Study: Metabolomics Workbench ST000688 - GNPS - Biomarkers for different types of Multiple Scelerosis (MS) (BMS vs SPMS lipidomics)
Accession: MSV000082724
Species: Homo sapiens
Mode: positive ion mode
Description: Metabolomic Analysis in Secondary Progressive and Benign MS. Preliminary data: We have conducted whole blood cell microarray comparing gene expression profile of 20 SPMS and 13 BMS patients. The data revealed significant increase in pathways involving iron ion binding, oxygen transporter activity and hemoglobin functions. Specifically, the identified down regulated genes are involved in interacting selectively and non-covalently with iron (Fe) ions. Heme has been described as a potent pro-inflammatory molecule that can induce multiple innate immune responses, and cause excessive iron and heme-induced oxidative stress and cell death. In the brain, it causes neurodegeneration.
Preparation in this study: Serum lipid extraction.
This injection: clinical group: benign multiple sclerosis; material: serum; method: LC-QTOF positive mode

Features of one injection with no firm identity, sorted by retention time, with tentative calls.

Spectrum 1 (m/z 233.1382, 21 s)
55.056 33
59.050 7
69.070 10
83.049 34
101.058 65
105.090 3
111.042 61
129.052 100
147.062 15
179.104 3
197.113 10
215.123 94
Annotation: Ion formula C11H21O5+; adduct and structure open. Another ion of the same compound would help confirm this. Some main peaks are unassigned, so the spectrum may be mixed.

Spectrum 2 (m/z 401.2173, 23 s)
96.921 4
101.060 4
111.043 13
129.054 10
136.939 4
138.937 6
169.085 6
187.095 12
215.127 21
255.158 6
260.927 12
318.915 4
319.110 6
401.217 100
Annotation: Main product ions: 215.127 C11H19O4+, 111.043 C6H7O2+. Likely formula C20H32O8 ([M+H]+, ion C20H33O8+). Estimated probability 0.82.
Structure candidates for C20H32O8 [M+H]+, most likely first: 0.07 CC1(C)COC(=O)CCCCC(=O)OCCCOC(=O)CCCCC(=O)OC1 (in silico) | 0.03 CC1(C)COC(=O)CCCCC(=O)OCC(C)(C)COC(=O)CCC(=O)OC1 (in silico) | 0.90 none of these

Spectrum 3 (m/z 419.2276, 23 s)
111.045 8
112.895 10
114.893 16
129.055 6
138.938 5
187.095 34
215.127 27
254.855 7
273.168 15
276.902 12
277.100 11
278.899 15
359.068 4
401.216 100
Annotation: Tentative composition C20H35O9+. Another ion of the same compound would help confirm this. Estimated probability 0.75.

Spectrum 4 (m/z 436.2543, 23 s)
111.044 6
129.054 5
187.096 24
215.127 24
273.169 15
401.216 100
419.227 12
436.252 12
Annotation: Tentative formulas, best first: C20H38NO9+, score 0.80. If right, neutral C20H34O9, [M+NH4]+. Mass differences fit NH3 to 419.227, H2O + NH3 to 401.216.

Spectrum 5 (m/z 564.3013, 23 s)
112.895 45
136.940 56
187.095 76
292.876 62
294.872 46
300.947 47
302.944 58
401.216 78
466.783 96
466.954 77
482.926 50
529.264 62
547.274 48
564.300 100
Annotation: Mass differences fit NH3 to 547.274, H2O + NH3 to 529.264.

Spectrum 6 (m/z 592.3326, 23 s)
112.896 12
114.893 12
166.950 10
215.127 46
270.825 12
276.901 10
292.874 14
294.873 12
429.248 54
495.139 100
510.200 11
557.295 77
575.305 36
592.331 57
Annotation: Mass differences fit NH3 to 575.305, H2O + NH3 to 557.295.

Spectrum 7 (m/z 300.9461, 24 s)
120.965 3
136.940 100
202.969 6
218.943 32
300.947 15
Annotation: Reads as inorganic or metal-containing ion. Estimated probability 0.80.

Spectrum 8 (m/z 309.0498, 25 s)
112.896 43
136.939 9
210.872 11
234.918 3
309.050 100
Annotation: Reads as inorganic or metal-containing ion. Estimated probability 0.80.

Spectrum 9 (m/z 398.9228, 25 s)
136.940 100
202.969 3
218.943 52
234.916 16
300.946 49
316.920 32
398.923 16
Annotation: Reads as inorganic or metal-containing ion. Estimated probability 0.80.

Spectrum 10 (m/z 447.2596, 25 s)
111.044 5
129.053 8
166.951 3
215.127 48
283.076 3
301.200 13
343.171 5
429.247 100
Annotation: Likely formula C22H38O9 ([M+H]+, ion C22H39O9+). Likely class: Carboxylic acids and derivatives. Estimated probability 0.90.

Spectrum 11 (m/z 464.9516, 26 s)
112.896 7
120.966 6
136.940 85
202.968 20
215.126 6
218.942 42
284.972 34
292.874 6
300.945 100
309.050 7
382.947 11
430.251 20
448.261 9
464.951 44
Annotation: Reads as inorganic or metal-containing ion. Estimated probability 0.80.

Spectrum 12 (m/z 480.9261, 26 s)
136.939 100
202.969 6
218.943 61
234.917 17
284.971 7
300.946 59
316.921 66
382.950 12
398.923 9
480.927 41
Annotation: Reads as inorganic or metal-containing ion. Estimated probability 0.80.

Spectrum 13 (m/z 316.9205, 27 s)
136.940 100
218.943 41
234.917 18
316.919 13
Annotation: Likely salt cluster ion: C4H9O8PNaK2+. Estimated probability 0.97.

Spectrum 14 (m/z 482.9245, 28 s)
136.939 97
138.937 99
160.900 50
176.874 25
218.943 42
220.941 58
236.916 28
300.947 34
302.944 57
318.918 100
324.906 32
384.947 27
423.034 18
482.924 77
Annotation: Reads as inorganic or metal-containing ion. Estimated probability 0.80.

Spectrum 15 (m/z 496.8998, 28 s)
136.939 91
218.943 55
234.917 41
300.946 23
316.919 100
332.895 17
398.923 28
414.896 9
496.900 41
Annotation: Reads as inorganic or metal-containing ion. Estimated probability 0.80.

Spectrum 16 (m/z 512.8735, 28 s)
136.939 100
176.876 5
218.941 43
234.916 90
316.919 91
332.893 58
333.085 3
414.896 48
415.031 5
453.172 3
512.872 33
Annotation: Reads as inorganic or metal-containing ion. Estimated probability 0.80.

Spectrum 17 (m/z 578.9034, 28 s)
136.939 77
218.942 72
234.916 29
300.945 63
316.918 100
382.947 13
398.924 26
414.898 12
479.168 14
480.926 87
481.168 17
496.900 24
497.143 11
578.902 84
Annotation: Reads as inorganic or metal-containing ion. Estimated probability 0.80.

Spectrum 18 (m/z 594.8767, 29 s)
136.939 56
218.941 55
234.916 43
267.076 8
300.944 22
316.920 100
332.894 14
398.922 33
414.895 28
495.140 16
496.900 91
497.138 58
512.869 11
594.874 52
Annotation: Reads as inorganic or metal-containing ion. Estimated probability 0.80.

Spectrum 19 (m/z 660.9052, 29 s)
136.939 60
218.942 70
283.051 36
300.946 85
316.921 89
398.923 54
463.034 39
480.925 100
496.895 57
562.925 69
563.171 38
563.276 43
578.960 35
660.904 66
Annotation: Reads as inorganic or metal-containing ion. This scan alone may not settle the call. Estimated probability 0.73.

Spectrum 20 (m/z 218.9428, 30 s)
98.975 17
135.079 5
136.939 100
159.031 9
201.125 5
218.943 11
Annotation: Reads as inorganic or metal-containing ion. Estimated probability 0.80.

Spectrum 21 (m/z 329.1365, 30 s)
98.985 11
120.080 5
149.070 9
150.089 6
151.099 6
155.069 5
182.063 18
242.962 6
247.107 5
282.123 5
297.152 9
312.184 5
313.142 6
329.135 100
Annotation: Low-mass fragments fit 120.080 C8H10N+.

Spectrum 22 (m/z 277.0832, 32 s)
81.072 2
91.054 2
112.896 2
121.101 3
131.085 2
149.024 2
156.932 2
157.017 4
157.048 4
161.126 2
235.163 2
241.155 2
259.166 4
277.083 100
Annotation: Tentative composition C13H18KO4+. Another ion of the same compound would help confirm this.

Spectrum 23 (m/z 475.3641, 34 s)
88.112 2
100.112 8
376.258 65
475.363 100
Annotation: Tentative formulas, best first: C27H47N4O3+, score 0.16. Low-mass fragments fit 100.112 C6H14N+.

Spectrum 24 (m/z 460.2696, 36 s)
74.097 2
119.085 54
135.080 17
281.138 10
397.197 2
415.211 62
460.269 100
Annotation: Tentative composition C26H38NO6+. Estimated probability 0.59.

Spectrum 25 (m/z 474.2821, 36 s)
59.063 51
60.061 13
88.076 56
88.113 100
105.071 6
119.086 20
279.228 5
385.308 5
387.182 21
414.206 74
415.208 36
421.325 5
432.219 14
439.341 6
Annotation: Tentative formulas, best first: C27H40NO6+, score 0.10. Low-mass fragments fit 119.086 C9H11+, 88.113 C5H14N+, 88.076 C4H10NO+.

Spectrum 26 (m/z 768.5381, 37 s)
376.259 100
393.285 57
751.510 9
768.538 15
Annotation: Tentatively CC(C)(C)C(=O)Nc1cc(NC(=O)C(C)(C)C)cc(NC(=O)C(C)(C)C)c1 (C21H33N3O3, [2M+NH4]+). Another ion of the same compound would help confirm this. Estimated probability 0.50.

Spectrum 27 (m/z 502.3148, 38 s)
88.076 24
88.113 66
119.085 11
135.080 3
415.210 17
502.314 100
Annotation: Tentative formulas, best first: C22H49NO9P+, score 0.30; C29H44NO6+, score 0.24. Low-mass fragments fit 119.085 C9H11+, 88.113 C5H14N+, 88.076 C4H10NO+.

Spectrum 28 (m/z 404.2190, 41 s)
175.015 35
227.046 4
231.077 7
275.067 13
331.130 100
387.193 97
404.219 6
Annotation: Reads as metal adduct ion. Estimated probability 0.57.

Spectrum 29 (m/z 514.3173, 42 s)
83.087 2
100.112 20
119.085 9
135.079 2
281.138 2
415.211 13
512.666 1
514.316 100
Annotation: Tentative formulas, best first: C30H44NO6+, score 0.40. Low-mass fragments fit 119.085 C9H11+, 100.112 C6H14N+.
